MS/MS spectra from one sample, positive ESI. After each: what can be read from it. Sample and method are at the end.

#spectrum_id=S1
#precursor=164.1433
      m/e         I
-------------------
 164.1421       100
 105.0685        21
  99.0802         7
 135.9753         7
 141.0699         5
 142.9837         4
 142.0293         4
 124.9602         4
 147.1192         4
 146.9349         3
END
Ion formula C11H18N+; adduct and structure open. Retention time: 1.5 min.

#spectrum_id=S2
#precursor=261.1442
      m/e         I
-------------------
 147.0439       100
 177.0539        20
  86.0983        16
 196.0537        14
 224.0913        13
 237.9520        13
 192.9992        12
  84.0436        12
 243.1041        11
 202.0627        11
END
[M+H]+ of C11H20N2O5; a weak lead is gamma-Glutamylleucine, CC(C)CC(NC(=O)CCC(N)C(=O)O)C(=O)O or something close to it. This scan alone may not settle the call. Confidence 0.54. Retention time: 1.4 min.
Fragment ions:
  147.0439 = C9H7O2+ (C2H14N2O3 lost)
  84.0436 = C4H6NO+ (C7H15NO4 lost)
Ranked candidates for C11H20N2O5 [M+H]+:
  gamma-Glutamylleucine, CC(C)CC(NC(=O)CCC(N)C(=O)O)C(=O)O, p=38%
  gamma-Glu-Ile, CCC(C)C(NC(=O)CCC(N)C(=O)O)C(=O)O, p=16%
  2-[[(4S)-4-amino-4-carboxybutanoyl]amino]hexanoic acid, CCCCC(NC(=O)CCC(N)C(=O)O)C(=O)O, p=6%
  Glu-Leu, CC(C)CC(NC(=O)C(N)CCC(=O)O)C(=O)O, p=4%
  none of these, p=36%

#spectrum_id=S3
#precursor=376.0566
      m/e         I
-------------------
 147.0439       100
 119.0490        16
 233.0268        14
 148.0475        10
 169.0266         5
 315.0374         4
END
Unknown. Retention time: 1.5 min.

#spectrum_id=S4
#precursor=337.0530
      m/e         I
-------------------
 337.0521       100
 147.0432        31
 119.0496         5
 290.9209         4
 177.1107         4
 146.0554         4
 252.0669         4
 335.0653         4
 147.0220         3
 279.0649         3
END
C13H14NaO9+; most likely C13H14O9 as [M+Na]+. No structure assigned. This ion alone may not settle the call. Confidence 0.85. Retention time: 1.5 min.
Fragment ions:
  337.0521 = C13H14NaO9+ precursor
  147.0432 = C9H7O2+ (C4H7NaO7 lost)
  119.0496 = C8H7O+

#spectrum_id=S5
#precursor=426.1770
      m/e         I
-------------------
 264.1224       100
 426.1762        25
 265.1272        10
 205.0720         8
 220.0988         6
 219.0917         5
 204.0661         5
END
C20H28NO9+; most likely C20H27NO9 as [M+H]+. No structure assigned. Confidence 0.84. Retention time: 1.5 min.
Fragment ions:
  426.1762 = C20H28NO9+ precursor
  264.1224 = C14H18NO4+ (C6H10O5 lost)
  204.0661 = C11H10NO3+

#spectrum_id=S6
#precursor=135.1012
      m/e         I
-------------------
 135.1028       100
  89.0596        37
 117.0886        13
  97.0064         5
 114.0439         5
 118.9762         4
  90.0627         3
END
Precursor loses C2H6O to 89.0596. Small ions: 89.0596 C4H9O2+. Retention time: 1.4 min.

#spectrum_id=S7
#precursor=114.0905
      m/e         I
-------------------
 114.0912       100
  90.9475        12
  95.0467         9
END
Ion formula probably C6H12NO+. This scan alone may not settle the call. Retention time: 1.5 min.

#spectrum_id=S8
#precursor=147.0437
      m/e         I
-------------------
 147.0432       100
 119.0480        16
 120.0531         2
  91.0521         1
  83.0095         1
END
Ion formula C9H7O2+; adduct and structure open. This scan alone may not settle the call. Confidence 0.98. Retention time: 1.5 min.
Fragment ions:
  147.0432 = C9H7O2+ precursor
  119.0480 = C8H7O+ (CO lost)

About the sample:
Source: Citrus sinensis
MS platform: maXis 4G
Preparation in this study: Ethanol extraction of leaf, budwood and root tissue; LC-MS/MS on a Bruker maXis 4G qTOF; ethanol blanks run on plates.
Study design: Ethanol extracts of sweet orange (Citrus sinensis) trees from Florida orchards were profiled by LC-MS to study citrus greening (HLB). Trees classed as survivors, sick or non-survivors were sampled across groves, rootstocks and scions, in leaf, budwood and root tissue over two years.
Sample: extract: ethanol; material: Roots; strain: Hamlin scion
Data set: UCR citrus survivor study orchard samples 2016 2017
